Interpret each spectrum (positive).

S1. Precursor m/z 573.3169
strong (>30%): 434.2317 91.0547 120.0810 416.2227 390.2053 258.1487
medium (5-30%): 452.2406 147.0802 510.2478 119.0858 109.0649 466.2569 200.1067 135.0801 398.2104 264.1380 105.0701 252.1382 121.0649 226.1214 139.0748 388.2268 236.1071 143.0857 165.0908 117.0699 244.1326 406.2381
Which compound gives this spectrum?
Assigned ions: 120.0810 C8H10N+, 91.0547 C7H7+. Ion formula probably C31H45N2O8+. Eluted at 3.5 min.

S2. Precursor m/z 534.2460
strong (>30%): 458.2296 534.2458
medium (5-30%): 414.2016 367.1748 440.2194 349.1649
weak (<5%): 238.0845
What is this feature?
C29H37NNaO7+; most likely C29H37NO7 as [M+Na]+. No structure assigned. This scan alone may not settle the call. Eluted at 3.8 min.

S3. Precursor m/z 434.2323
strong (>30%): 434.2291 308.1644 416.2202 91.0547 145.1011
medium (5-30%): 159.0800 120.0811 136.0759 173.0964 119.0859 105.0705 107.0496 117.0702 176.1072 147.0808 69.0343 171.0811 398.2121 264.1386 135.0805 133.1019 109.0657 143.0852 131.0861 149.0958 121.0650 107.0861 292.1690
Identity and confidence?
Losses from the precursor: 2 H2O to 398.2121. By mass alone: 145.1011 C11H13+, 136.0759 C8H10NO+, 120.0811 C8H10N+, 119.0859 C9H11+, 117.0702 C9H9+, 107.0496 C7H7O+, 105.0705 C8H9+, 91.0547 C7H7+. No confident formula. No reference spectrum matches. Eluted at 3.6 min.

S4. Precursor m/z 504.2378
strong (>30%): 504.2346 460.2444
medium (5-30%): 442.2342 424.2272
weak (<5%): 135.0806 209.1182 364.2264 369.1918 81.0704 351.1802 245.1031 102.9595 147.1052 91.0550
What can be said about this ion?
Main product ions: 424.2272 C27H31NNaO2+, 364.2264 C22H31NNaO2+, 209.1182 C12H17O3+, 135.0806 C9H11O+. C28H35NNaO6+; most likely C28H35NO6 as [M+Na]+. No structure assigned. Eluted at 3.7 min.

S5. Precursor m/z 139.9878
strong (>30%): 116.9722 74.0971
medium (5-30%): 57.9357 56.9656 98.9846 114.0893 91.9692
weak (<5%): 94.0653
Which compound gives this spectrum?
Likely inorganic or metal-containing ion. Eluted at 3.8 min.

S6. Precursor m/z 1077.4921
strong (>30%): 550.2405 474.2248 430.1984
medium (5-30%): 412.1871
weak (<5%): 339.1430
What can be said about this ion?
C58H74N2NaO16+; most likely C29H37NO8 as [2M+Na]+. No structure assigned. Class: Isoindoles and derivatives. Another ion of the same compound would help confirm this. Eluted at 3.3 min.

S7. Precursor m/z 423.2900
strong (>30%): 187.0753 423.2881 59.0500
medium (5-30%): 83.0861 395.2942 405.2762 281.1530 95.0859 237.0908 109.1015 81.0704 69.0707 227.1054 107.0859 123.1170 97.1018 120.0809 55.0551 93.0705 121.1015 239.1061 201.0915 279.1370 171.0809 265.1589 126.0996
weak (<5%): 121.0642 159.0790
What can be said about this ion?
Peaks explained: 187.0753 C12H11O2+, 83.0861 C6H11+, 59.0500 C3H7O+. Ion formula probably C28H39O3+. Eluted at 3.6 min.

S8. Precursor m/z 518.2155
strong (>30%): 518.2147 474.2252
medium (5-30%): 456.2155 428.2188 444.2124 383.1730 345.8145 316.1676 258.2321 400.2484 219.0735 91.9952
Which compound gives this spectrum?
Main product ions: 474.2252 C27H33NNaO5+, 456.2155 C27H31NNaO4+, 316.1676 C20H23NNaO+. Likely Cytochalasine, CC1CC=CC2C3OC3(C)C(C)C3C(Cc4ccccc4)NC(=O)C23OC(=O)OC=CC(C)(O)C1=O or a close isomer (C28H33NO7, [M+Na]+). Eluted at 3.8 min.
Structure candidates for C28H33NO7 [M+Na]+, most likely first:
Cytochalasine, CC1CC=CC2C3OC3(C)C(C)C3C(Cc4ccccc4)NC(=O)C23OC(=O)OC=CC(C)(O)C1=O: 0.36
CC1=C2C(Cc3ccccc3)NC(=O)C23OC(=O)OC=CC(C)(O)C(=O)C(C)CC=CC3C(O)C1C: 0.21
none of these: 0.43

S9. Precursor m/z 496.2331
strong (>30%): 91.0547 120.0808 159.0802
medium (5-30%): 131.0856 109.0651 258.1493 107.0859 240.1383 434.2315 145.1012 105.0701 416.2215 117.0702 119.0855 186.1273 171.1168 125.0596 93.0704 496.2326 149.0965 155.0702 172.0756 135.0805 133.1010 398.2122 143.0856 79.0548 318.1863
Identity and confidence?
Fragment formulas: 159.0802 C11H11O+, 120.0808 C8H10N+, 91.0547 C7H7+. [M+H]+ of C28H33NO7; a weak lead is Cytochalasine, CC1CC=CC2C3OC3(C)C(C)C3C(Cc4ccccc4)NC(=O)C23OC(=O)OC=CC(C)(O)C1=O or something close to it. Eluted at 3.6 min.
Structure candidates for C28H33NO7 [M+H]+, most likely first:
Cytochalasine, CC1CC=CC2C3OC3(C)C(C)C3C(Cc4ccccc4)NC(=O)C23OC(=O)OC=CC(C)(O)C1=O: 0.14
CC1=C(C)C2C(Cc3ccccc3)NC(=O)C23OC(=O)OC=CC(C)(O)C(=O)C(C)CC=CC3C1O: 0.10
none of these: 0.76

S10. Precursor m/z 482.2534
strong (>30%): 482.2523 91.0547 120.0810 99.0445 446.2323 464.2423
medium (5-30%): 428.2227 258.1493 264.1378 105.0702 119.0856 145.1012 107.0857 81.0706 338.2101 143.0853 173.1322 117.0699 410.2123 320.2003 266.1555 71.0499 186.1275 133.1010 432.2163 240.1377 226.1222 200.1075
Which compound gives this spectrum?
Losses from the precursor: 2 H2O to 446.2323, 3 H2O to 428.2227, C6H10O5 to 320.2003. Ion formula probably C28H36NO6+. Another ion of the same compound would help confirm this. Eluted at 3.4 min.

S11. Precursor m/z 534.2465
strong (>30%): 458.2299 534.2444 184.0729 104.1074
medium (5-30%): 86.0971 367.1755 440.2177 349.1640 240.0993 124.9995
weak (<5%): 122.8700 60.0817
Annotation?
Ranked ion formulas (unconfirmed): C29H37NNaO7+ (72% of fragment height). If right, neutral C29H37NO7, [M+Na]+. Assuming C29H37NNaO7+: fragment formulas: 458.2299 C27H33NNaO4+, 184.0729 C10H11NNaO+. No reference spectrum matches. Eluted at 3.7 min.

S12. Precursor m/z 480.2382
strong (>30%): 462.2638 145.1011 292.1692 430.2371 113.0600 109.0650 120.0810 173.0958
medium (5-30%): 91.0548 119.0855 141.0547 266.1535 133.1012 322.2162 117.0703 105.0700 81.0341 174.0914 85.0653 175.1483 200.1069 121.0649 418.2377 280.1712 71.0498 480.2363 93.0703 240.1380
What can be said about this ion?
Peaks explained: 292.1692 C20H22NO+, 145.1011 C11H13+. Ion formula probably C28H34NO6+. Eluted at 3.8 min.

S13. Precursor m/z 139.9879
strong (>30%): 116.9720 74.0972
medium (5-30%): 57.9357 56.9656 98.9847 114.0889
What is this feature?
Likely inorganic or metal-containing ion. This scan alone may not settle the call. Eluted at 3.6 min.

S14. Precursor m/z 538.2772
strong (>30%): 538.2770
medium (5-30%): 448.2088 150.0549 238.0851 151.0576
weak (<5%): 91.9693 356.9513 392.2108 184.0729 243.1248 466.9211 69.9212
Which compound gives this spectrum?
Main product ions: 448.2088 C25H31NNaO5+, 238.0851 C13H13NNaO2+, 184.0729 C10H11NNaO+, 150.0549 C8H8NO2+. Ion formula probably C29H41NNaO7+. Eluted at 3.3 min.
Structure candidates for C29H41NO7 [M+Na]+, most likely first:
Candoxatril, COCCOCC(CC1(C(=O)NC2CCC(C(=O)O)CC2)CCCC1)C(=O)Oc1ccc2c(c1)CCC2: 0.30
none of these: 0.70

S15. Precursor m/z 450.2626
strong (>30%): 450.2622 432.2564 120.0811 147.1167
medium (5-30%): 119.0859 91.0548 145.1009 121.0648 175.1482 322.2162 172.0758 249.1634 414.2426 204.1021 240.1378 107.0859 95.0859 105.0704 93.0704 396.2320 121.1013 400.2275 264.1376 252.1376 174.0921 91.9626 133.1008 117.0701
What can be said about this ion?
Losses from the precursor: 2 H2O to 414.2426, 3 H2O to 396.2320. By mass alone: 147.1167 C11H15+, 145.1009 C11H13+, 121.0648 C8H9O+, 120.0811 C8H10N+, 119.0859 C9H11+, 107.0859 C8H11+, 95.0859 C7H11+, 91.0548 C7H7+. No confident formula. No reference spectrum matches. Eluted at 3.8 min.

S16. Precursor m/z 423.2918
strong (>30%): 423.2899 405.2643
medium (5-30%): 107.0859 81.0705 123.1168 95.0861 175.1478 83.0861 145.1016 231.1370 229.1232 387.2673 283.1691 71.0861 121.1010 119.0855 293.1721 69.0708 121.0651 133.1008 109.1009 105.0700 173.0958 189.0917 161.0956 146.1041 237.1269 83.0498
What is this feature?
By mass alone: 145.1016 C11H13+, 123.1168 C9H15+, 121.1010 C9H13+, 107.0859 C8H11+, 95.0861 C7H11+, 83.0861 C6H11+, 81.0705 C6H9+, 71.0861 C5H11+. No confident formula. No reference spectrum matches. Eluted at 3.9 min.

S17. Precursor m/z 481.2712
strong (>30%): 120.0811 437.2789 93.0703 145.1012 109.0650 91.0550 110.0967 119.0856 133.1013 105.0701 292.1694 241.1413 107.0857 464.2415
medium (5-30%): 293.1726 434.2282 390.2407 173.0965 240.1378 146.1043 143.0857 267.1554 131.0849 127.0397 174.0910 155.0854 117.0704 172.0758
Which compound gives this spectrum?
C28H37N2O5+; most likely C28H33NO5 as [M+NH4]+. No structure assigned. This scan alone may not settle the call. Eluted at 3.7 min.

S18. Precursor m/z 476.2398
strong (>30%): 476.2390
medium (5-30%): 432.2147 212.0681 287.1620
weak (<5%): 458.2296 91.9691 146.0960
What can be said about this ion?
Ranked ion formulas (unconfirmed): C22H39NO8P+ (84% of fragment height); C24H34N3O7+ (84% of fragment height). If right, neutral C22H38NO8P, [M+H]+. Assuming C22H39NO8P+: peaks explained: 432.2147 C20H35NO7P+, 212.0681 C6H15NO5P+. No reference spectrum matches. Eluted at 3.6 min.

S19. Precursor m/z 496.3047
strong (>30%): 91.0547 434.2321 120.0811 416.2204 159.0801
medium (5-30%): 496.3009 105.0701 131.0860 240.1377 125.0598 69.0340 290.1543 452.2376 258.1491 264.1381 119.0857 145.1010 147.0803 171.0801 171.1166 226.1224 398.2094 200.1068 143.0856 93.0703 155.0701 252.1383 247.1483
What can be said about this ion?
By mass alone: 145.1010 C11H13+, 131.0860 C10H11+, 125.0598 C7H9O2+, 120.0811 C8H10N+, 119.0857 C9H11+, 105.0701 C8H9+, 91.0547 C7H7+, 69.0340 C4H5O+. No confident formula. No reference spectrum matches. Eluted at 3.4 min.

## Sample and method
Source: Solanum tuberosum
MS platform: Orbitrap
Extract: methanol with 1% acetic acid
Material: tuber skin (periderm)
